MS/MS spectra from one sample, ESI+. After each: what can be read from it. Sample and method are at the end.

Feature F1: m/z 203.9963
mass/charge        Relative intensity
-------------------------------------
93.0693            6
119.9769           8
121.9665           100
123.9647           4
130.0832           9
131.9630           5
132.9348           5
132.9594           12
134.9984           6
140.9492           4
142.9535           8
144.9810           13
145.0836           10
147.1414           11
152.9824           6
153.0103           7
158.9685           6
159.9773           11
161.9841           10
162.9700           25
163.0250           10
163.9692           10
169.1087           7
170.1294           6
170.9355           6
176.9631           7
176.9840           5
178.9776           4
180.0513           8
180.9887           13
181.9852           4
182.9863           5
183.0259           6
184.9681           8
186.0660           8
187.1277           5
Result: Mass differences fit C2H2O to 161.9841. Ranked ion formulas (unconfirmed): C6H6NO5S+, score 0.38. tR 45 s.

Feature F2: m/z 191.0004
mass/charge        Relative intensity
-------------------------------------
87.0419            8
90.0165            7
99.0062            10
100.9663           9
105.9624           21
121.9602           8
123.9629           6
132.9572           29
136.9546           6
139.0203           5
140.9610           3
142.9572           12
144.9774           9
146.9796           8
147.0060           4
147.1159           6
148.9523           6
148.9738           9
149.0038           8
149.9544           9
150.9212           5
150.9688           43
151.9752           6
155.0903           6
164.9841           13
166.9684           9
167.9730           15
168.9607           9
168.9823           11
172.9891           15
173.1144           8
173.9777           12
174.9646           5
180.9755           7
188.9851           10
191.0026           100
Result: Mass differences fit H2O to 172.9891, C3H6 to 148.9523. tR 46 s.

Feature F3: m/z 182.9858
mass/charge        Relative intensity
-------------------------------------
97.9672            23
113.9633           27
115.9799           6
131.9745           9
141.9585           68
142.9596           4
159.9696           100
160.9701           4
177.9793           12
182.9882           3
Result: Reads as inorganic or metal-containing ion. (p = 0.80). tR 49 s.

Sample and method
MS platform: maXis
Run type: blank
Project: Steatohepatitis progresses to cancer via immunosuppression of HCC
Tags: HCC, NAFLD, NASH
